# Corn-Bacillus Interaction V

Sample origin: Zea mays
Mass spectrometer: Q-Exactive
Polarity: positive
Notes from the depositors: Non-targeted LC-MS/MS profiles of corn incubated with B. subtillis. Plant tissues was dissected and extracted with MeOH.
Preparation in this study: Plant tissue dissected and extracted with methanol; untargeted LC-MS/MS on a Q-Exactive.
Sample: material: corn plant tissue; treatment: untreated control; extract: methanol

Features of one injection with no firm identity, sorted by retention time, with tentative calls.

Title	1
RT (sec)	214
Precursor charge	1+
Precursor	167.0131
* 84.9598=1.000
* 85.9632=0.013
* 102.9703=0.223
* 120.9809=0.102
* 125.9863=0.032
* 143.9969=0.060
Likely inorganic or metal-containing ion. Estimated probability 0.80.

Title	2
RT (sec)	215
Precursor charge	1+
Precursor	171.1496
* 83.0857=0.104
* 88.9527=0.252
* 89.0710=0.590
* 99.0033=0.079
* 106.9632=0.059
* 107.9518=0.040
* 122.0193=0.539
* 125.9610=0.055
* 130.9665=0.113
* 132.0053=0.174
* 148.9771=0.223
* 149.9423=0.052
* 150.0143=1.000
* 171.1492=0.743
Ion formula probably C9H19N2O+. This spectrum alone may not be enough to confirm it. Some main peaks are unassigned, so the spectrum may be mixed.

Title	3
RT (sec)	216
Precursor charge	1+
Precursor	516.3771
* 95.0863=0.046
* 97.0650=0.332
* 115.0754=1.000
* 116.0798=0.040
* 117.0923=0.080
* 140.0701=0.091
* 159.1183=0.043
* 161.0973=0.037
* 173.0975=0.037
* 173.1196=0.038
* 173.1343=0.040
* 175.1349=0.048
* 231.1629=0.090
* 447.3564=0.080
Ion formula probably C24H54NO10+. This spectrum alone may not be enough to confirm it. Estimated probability 0.55.
Peaks: 95.0863 C7H11+; 97.0650 C6H9O+; 115.0754 C6H11O2+; 117.0923 C6H13O2+

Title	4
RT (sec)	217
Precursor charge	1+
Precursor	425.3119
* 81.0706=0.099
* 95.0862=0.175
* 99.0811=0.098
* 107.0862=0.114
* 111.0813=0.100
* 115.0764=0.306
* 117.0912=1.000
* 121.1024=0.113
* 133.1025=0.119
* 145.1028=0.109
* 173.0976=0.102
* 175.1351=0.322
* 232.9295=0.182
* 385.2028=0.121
[M+H]+ of C21H44O8; probably PPG (7), CC(O)COC(C)COC(C)COC(C)COC(C)COC(C)COC(C)CO or a near isomer. Estimated probability 0.79.
Peaks: 81.0706 C6H9+; 95.0862 C7H11+; 99.0811 C6H11O+; 107.0862 C8H11+; 111.0813 C7H11O+; 115.0764 C6H11O2+; 117.0912 C6H13O2+; 121.1024 C9H13+; 133.1025 C10H13+; 173.0976 C12H13O+
Ranked candidates for C21H44O8 [M+H]+: PPG (7), CC(O)COC(C)COC(C)COC(C)COC(C)COC(C)COC(C)CO 0.29; CC(O)COCC(C)OCC(C)OCC(C)OCC(C)OCC(C)OCC(C)O 0.05; OCCCOCCCOCCCOCCCOCCCOCCCOCCCO 0.04; none of these 0.62

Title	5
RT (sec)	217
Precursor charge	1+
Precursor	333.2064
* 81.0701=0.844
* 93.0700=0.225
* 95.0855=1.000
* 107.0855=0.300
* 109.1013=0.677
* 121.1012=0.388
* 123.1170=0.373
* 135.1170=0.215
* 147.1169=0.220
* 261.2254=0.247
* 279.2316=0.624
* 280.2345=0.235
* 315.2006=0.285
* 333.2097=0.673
Small ions: 147.1169 C11H15+, 135.1170 C10H15+, 123.1170 C9H15+, 121.1012 C9H13+, 109.1013 C8H13+, 107.0855 C8H11+, 95.0855 C7H11+, 93.0700 C7H9+, 81.0701 C6H9+. Ranked ion formulas (unconfirmed): C20H29O4+ 0.30. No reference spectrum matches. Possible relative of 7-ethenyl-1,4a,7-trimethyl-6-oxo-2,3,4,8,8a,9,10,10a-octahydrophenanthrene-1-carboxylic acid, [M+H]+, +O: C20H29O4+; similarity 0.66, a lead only.

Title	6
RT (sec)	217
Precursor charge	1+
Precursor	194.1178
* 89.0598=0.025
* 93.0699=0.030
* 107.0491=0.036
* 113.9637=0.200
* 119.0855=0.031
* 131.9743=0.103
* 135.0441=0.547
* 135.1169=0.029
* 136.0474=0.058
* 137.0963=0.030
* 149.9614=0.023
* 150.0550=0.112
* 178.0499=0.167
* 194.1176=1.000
C11H16NO2+; most likely C11H15NO2 as [M+H]+. No structure assigned. Estimated probability 0.72.
Peaks: 93.0699 C7H9+; 107.0491 C7H7O+ (C4H9NO lost); 119.0855 C9H11+ (C2H5NO2 lost); 135.0441 C8H7O2+ (C3H9N lost); 135.1169 C10H15+ (CHNO2 lost); 137.0963 C9H13O+ (C2H3NO lost); 150.0550 C8H8NO2+ (C3H8 lost); 194.1176 C11H16NO2+ precursor

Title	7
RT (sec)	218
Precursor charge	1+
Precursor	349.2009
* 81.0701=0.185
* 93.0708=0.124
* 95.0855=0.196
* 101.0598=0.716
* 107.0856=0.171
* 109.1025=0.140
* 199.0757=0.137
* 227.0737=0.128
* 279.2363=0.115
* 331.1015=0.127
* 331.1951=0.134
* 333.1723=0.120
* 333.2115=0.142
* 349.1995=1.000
Ion formula C20H29O5+; adduct and structure open.

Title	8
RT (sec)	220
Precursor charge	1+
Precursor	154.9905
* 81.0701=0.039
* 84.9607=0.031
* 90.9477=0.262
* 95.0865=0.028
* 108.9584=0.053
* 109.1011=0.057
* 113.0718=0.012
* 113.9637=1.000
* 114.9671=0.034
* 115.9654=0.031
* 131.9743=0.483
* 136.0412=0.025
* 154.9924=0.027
Likely inorganic or metal-containing ion. Estimated probability 0.80.

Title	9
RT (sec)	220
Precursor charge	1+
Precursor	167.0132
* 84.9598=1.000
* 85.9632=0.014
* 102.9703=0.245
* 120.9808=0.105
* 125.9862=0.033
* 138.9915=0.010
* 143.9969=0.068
Likely inorganic or metal-containing ion. Estimated probability 0.80.

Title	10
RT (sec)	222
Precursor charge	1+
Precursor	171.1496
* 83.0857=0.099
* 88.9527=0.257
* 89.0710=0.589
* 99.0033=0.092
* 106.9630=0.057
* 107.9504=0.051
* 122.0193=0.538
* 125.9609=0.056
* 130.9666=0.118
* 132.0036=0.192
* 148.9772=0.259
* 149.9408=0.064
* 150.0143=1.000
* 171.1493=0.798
Ion formula probably C9H19N2O+. This spectrum alone may not be enough to confirm it. Some main peaks are unassigned, so the spectrum may be mixed.

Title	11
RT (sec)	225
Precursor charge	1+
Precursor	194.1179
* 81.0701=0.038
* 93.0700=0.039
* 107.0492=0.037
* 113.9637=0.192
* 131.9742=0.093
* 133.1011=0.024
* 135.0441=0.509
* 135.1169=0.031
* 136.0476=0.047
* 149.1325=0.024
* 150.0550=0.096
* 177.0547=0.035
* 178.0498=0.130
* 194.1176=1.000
C11H16NO2+; most likely C11H15NO2 as [M+H]+. No structure assigned. Estimated probability 0.72.
Peaks: 81.0701 C6H9+; 93.0700 C7H9+; 107.0492 C7H7O+ (C4H9NO lost); 133.1011 C10H13+ (CH3NO2 lost); 135.0441 C8H7O2+ (C3H9N lost); 135.1169 C10H15+ (CHNO2 lost); 150.0550 C8H8NO2+ (C3H8 lost); 194.1176 C11H16NO2+ precursor

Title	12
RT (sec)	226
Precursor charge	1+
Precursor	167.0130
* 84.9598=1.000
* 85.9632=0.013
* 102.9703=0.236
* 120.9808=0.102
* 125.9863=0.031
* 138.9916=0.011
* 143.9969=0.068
Likely inorganic or metal-containing ion. Estimated probability 0.80.

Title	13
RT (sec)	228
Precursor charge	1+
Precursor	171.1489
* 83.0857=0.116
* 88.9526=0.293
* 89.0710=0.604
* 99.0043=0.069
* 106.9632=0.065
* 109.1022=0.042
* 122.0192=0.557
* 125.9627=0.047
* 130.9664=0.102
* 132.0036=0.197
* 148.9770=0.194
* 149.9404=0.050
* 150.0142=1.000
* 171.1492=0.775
Small ions: 89.0710 C3H9N2O+, 83.0857 C6H11+. Formula: undetermined. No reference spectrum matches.

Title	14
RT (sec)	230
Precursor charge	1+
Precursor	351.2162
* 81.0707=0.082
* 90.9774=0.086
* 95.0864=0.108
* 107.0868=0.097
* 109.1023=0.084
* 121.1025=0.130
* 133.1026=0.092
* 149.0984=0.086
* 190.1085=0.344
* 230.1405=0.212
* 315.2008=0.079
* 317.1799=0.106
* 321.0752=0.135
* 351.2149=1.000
Ion formula probably C20H31O5+.

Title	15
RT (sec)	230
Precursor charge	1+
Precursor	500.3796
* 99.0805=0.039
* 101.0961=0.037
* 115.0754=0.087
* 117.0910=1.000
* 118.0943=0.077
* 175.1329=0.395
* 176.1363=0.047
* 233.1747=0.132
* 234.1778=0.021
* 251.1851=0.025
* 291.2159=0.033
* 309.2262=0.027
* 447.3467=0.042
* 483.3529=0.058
Likely PPG (8), CC(O)COC(C)COC(C)COC(C)COC(C)COC(C)COC(C)COC(C)CO (C24H50O9, [M+NH4]+). Class: Organooxygen compounds. Estimated probability 0.77.
Peaks: 115.0754 C6H11O2+; 117.0910 C6H13O2+; 175.1329 C9H19O3+; 233.1747 C12H25O4+; 483.3529 C24H51O9+ (NH3 lost)
Ranked candidates for C24H50O9 [M+NH4]+: PPG (8), CC(O)COC(C)COC(C)COC(C)COC(C)COC(C)COC(C)COC(C)CO 0.77; OCCCOCCCOCCCOCCCOCCCOCCCOCCCOCCCO 0.05; CC(O)COC(C)COC(C)COC(C)COCC(C)OCC(C)OCC(C)OCC(C)O 0.04; none of these 0.14
